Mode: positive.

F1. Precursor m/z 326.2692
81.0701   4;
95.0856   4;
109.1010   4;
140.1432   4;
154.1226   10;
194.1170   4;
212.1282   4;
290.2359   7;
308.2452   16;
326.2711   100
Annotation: By mass alone: 154.1226 C9H16NO+, 140.1432 C9H18N+, 109.1010 C8H13+, 95.0856 C7H11+, 81.0701 C6H9+. tR 3.8 min.

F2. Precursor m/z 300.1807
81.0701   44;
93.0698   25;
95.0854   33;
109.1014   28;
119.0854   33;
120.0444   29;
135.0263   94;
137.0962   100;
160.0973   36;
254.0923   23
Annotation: By mass alone: 160.0973 C7H14NO3+, 137.0962 C9H13O+, 119.0854 C9H11+, 109.1014 C8H13+, 95.0854 C7H11+, 93.0698 C7H9+, 81.0701 C6H9+. tR 3.9 min.

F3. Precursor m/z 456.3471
81.0700   5 (C6H9+);
83.0857   5 (C6H11+);
95.0855   7 (C7H11+);
107.0856   5 (C8H11+);
109.1012   13 (C8H13+);
111.0805   7 (C7H11O+);
135.1167   6;
398.3054   63 (C26H40NO2+ (C3H6O lost));
438.3037   5;
456.3494   100 (C29H46NO3+ (precursor))
Annotation: Tentative composition C29H46NO3+. (p = 0.80). tR 3.9 min.

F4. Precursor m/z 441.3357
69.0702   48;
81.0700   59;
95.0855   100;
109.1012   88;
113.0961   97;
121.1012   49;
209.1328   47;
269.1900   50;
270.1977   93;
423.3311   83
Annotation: By mass alone: 113.0961 C7H13O+, 109.1012 C8H13+, 95.0855 C7H11+, 81.0700 C6H9+, 69.0702 C5H9+. tR 3.9 min.

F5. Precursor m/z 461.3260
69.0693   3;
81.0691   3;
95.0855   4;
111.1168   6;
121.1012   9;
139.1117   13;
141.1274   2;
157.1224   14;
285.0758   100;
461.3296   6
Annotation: Ion formula C28H45O5+; adduct and structure open. A better scan would help confirm this. Some main peaks are unassigned, so the spectrum may be mixed. tR 3.9 min.

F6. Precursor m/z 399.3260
69.0702   84 (C5H9+);
81.0701   61 (C6H9+);
95.0855   91 (C7H11+);
109.1012   72 (C8H13+);
111.0805   52 (C7H11O+);
113.0960   61 (C7H13O+);
145.1012   47;
147.1168   48;
337.2715   100;
381.3151   53 (C27H41O+ (H2O lost))
Annotation: Ion formula C27H43O2+; adduct and structure open. (p = 1.00). tR 3.9 min.
Candidates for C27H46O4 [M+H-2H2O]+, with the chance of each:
- 0.06 CC(CCCC(C)(C)O)C1CCC2C3CC(=O)C4(O)CC(O)CCC4(C)C3CCC12C
- 0.05 CC(CCCC(C)(C)O)C1CCC2C3CC(=O)C4C(O)C(O)CCC4(C)C3CCC12C
- 0.89 something else

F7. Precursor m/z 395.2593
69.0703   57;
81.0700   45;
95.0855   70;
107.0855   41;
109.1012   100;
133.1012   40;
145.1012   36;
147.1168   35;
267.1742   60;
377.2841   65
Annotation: By mass alone: 109.1012 C8H13+, 107.0855 C8H11+, 95.0855 C7H11+, 81.0700 C6H9+, 69.0703 C5H9+. tR 3.9 min.

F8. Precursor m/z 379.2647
81.0700   21 (C6H9+);
93.0699   20 (C7H9+);
95.0855   55 (C7H11+);
107.0855   25 (C8H11+);
121.1011   23;
133.1011   26;
145.1012   22;
147.1167   25;
361.2514   26;
379.2615   100 (C26H35O2+ (precursor))
Annotation: Tentative composition C26H35O2+. (p = 0.72). tR 4.0 min.

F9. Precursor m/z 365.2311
93.0699   20 (C7H9+);
95.0856   19 (C7H11+);
99.0805   100 (C6H11O+);
119.0854   18 (C9H11+);
121.1012   16;
133.1012   18;
144.0444   87;
161.0959   17 (C11H13O+);
189.0908   25 (C12H13O2+);
347.2231   27
Annotation: Ion formula C21H33O5+; adduct and structure open. A better scan would help confirm this. (p = 0.92). tR 4.0 min.

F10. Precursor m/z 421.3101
81.0700   21 (C6H9+);
95.0855   27 (C7H11+);
107.0855   28 (C8H11+);
109.1012   21 (C8H13+);
121.1012   23;
133.1011   22;
135.1167   36;
241.1950   29 (C18H25+);
403.3000   27 (C29H39O+ (H2O lost));
421.3110   100 (C29H41O2+ (precursor))
Annotation: Ion formula C29H41O2+; adduct and structure open. A better scan would help confirm this. (p = 0.95). tR 4.0 min.

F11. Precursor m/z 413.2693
69.0702   56 (C5H9+);
81.0701   56 (C6H9+);
95.0855   75 (C7H11+);
107.0855   44 (C8H11+);
109.1013   100 (C8H13+);
133.1012   46;
301.1796   66 (C19H25O3+);
333.2402   45;
395.2507   40;
395.2951   60
Annotation: Tentative composition C26H37O4+. (p = 0.54). tR 4.1 min.

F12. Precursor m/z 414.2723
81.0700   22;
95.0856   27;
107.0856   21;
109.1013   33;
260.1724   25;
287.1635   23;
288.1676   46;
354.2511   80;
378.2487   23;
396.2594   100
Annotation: Mass differences fit C2H4O2 to 354.2511. By mass alone: 109.1013 C8H13+, 107.0856 C8H11+, 95.0856 C7H11+, 81.0700 C6H9+. tR 4.1 min.

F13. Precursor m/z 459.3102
69.0702   50 (C5H9+);
81.0701   93 (C6H9+);
93.0699   49 (C7H9+);
95.0856   100 (C7H11+);
107.0855   75 (C8H11+);
109.1012   91 (C8H13+);
121.1012   55;
123.1167   56;
133.1011   66;
137.1324   59 (C10H17+)
Annotation: Ion formula C28H43O5+; adduct and structure open. A better scan would help confirm this. (p = 0.91). tR 4.2 min.

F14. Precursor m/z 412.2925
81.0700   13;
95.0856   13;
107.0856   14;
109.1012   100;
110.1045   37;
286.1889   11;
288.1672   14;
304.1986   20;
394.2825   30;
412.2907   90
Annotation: Tentative composition C27H39O3+. What was isolated is the M+1 isotope of that ion. (p = 0.74). tR 4.2 min.

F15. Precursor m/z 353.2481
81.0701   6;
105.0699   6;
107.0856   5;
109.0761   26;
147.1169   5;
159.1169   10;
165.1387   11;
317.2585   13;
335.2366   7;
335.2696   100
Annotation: Tentative composition C24H33O2+. A better scan would help confirm this. Some main peaks are unassigned, so the spectrum may be mixed. tR 4.2 min.

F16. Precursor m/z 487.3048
81.0700   68 (C6H9+);
93.0699   58 (C7H9+);
95.0855   100 (C7H11+);
107.0855   97 (C8H11+);
109.1013   95 (C8H13+);
119.0854   57 (C9H11+);
121.1012   78;
133.1012   72;
147.1170   59;
159.1169   60
Annotation: Tentative composition C29H43O6+. (p = 0.74). tR 4.2 min.

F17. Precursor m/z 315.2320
81.0700   21 (C6H9+);
95.0856   18 (C7H11+);
107.0855   14 (C8H11+);
119.0855   17 (C9H11+);
121.1011   15;
269.0443   17;
283.0601   17;
297.0393   89;
297.2213   25 (C21H29O+ (H2O lost));
315.2321   100 (C21H31O2+ (precursor))
Annotation: Ion formula C21H31O2+; adduct and structure open. (p = 1.00). tR 4.2 min.
Candidates, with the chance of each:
- 0.08 Alfaxalone, CC(=O)C1CCC2C3CCC4CC(O)CCC4(C)C3C(=O)CC12C as [M+H-H2O]+
- 0.06 C=CC1CCC2C3=CC(=O)C4CC(O)CCC4(C)C3CCC12C as [M+H]+
- 0.86 something else

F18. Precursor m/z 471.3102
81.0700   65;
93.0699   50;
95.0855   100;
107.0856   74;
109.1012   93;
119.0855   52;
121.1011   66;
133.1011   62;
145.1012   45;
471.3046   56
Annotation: Tentative formulas, best first: C29H43O5+ (96% of fragment height). Under C29H43O5+: peaks explained: 119.0855 C9H11+, 109.1012 C8H13+, 107.0856 C8H11+, 95.0855 C7H11+, 93.0699 C7H9+, 81.0700 C6H9+. tR 4.3 min.

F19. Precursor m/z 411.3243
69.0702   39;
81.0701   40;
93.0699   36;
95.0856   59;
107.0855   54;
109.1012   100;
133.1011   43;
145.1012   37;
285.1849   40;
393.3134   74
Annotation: Mass differences fit H2O to 393.3134. By mass alone: 109.1012 C8H13+, 107.0855 C8H11+, 95.0856 C7H11+, 93.0699 C7H9+, 81.0701 C6H9+, 69.0702 C5H9+. Tentative formulas, best first: C26H44NaO2+ (91% of fragment height). tR 4.3 min.

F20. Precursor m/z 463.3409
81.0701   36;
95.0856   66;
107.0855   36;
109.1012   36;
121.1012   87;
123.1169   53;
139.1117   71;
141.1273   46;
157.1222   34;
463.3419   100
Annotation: Tentative formulas, best first: C28H47O5+ (95% of fragment height). Under C28H47O5+: assigned ions: 157.1222 C9H17O2+, 141.1273 C9H17O+, 139.1117 C9H15O+, 109.1012 C8H13+, 107.0855 C8H11+, 95.0856 C7H11+, 81.0701 C6H9+. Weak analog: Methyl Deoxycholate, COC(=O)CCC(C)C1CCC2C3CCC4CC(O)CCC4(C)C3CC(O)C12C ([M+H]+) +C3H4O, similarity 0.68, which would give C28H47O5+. tR 4.4 min.

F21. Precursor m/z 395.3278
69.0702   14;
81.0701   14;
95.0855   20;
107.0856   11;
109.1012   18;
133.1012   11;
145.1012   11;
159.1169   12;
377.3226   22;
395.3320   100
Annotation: By mass alone: 109.1012 C8H13+, 107.0856 C8H11+, 95.0855 C7H11+, 81.0701 C6H9+, 69.0702 C5H9+. tR 4.4 min.

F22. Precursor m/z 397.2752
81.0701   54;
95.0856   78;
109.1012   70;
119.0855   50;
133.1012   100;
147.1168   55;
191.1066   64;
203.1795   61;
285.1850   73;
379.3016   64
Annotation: By mass alone: 119.0855 C9H11+, 109.1012 C8H13+, 95.0856 C7H11+, 81.0701 C6H9+. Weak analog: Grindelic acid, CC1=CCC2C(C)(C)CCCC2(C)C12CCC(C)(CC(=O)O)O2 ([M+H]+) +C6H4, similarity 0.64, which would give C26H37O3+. tR 4.4 min.

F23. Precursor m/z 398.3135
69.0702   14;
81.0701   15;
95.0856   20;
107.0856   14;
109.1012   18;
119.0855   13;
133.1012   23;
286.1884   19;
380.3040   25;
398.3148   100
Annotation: Ion formula C27H41O2+; adduct and structure open. What was isolated is the M+1 isotope of that ion. (p = 0.90). tR 4.4 min.

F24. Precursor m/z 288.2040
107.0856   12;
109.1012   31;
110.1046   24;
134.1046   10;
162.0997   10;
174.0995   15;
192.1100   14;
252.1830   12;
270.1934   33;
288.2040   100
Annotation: Ion formula C19H27O2+; adduct and structure open. What was isolated is the M+1 isotope of that ion. tR 4.5 min.

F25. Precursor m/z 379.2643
95.0856   9 (C7H11+);
107.0855   8 (C8H11+);
133.1011   9;
145.1011   8;
159.1169   7;
185.1326   9 (C14H17+);
191.1065   14 (C12H15O2+);
309.1848   34 (C21H25O2+ (C5H10 lost));
361.2518   22 (C26H33O+ (H2O lost));
379.2622   100 (C26H35O2+ (precursor))
Annotation: Tentative composition C26H35O2+. (p = 0.72). tR 4.6 min.

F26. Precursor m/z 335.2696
81.0700   4 (C6H9+);
95.0856   7 (C7H11+);
133.1011   4;
149.1073   24 (C9H13N2+);
164.1435   5 (C11H18N+);
264.1833   41 (C15H24N2O2+•);
290.2114   29 (C18H28NO2+ (C2H7N lost));
292.2271   8 (C18H30NO2+ (C2H5N lost));
317.2101   4;
335.2693   100 (C20H35N2O2+ (precursor))
Annotation: Tentative composition C20H35N2O2+. (p = 0.55). tR 4.6 min.

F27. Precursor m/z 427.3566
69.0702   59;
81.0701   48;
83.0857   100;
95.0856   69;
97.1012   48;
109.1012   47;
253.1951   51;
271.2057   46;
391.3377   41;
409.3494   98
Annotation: By mass alone: 109.1012 C8H13+, 97.1012 C7H13+, 95.0856 C7H11+, 83.0857 C6H11+, 81.0701 C6H9+, 69.0702 C5H9+. tR 4.7 min.

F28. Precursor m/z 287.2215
81.0700   42 (C6H9+);
95.0855   60 (C7H11+);
107.0857   36 (C8H11+);
109.1012   100 (C8H13+);
133.1013   39;
161.0958   40;
173.0960   36;
251.1789   36;
251.2008   34 (C16H27O2+ (2 H2O lost));
269.1888   95
Annotation: Tentative composition C16H31O4+. (p = 0.53). tR 4.7 min.

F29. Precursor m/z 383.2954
81.0701   27 (C6H9+);
95.0856   39 (C7H11+);
109.1013   37 (C8H13+);
111.0805   27 (C7H11O+);
121.1012   26;
133.1012   28;
271.1694   33 (C18H23O2+);
321.2769   36;
365.2845   48 (C26H37O+ (H2O lost));
383.2957   100 (C26H39O2+ (precursor))
Annotation: Ion formula C26H39O2+; adduct and structure open. A better scan would help confirm this. (p = 0.95). tR 4.8 min.
Candidates, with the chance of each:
- 0.09 CC(=O)CCCC(C)C1CCC2C3=CC=C4CC(O)CC(O)C4(C)C3CCC21C as [M+H-H2O]+
- 0.03 CC(C=CC(C)C1CC(O)C2=C3CC(O)C4CC(O)CCC4(C)C3CCC21C)CO as [M+H-2H2O]+
- 0.88 something else

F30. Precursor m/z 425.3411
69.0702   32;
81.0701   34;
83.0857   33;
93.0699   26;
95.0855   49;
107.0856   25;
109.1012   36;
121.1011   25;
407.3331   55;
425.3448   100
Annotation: By mass alone: 109.1012 C8H13+, 107.0856 C8H11+, 95.0855 C7H11+, 93.0699 C7H9+, 83.0857 C6H11+, 81.0701 C6H9+, 69.0702 C5H9+. tR 4.8 min.

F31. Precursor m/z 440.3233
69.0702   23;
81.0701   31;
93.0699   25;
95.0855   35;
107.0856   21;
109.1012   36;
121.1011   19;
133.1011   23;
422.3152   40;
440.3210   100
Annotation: Tentative composition C29H43O3+. What was isolated is the M+1 isotope of that ion. (p = 0.88). tR 4.8 min.

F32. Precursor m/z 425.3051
69.0702   63 (C5H9+);
81.0700   75 (C6H9+);
83.0857   69 (C6H11+);
95.0855   100 (C7H11+);
107.0856   62 (C8H11+);
109.1012   80 (C8H13+);
121.1010   51;
145.1011   50;
268.1821   86 (C19H24O+•);
407.3351   87
Annotation: Tentative composition C28H41O3+. (p = 0.78). tR 4.8 min.

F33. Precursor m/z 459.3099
69.0702   58 (C5H9+);
81.0700   74 (C6H9+);
83.0857   61 (C6H11+);
95.0855   100 (C7H11+);
107.0855   69 (C8H11+);
109.1012   99 (C8H13+);
121.1012   48;
123.1168   51;
133.1012   47;
137.1325   86 (C10H17+)
Annotation: Tentative composition C28H43O5+. Another ion of the same compound would help confirm this. (p = 0.74). tR 4.9 min.

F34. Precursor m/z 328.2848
67.0546   51 (C5H7+);
81.0701   96 (C6H9+);
93.0699   54 (C7H9+);
95.0856   86 (C7H11+);
107.0856   65 (C8H11+);
109.1012   46 (C8H13+);
121.1012   56;
268.1206   57;
292.2632   92 (C19H34NO+ (2 H2O lost));
298.1311   100
Annotation: Ion C19H38NO3+, likely [M+H]+ of C19H37NO3; structure open. (p = 0.85). tR 5.0 min.

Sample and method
Source given for the study: environmental samples
Mass spectrometer: Q Exactive
Sample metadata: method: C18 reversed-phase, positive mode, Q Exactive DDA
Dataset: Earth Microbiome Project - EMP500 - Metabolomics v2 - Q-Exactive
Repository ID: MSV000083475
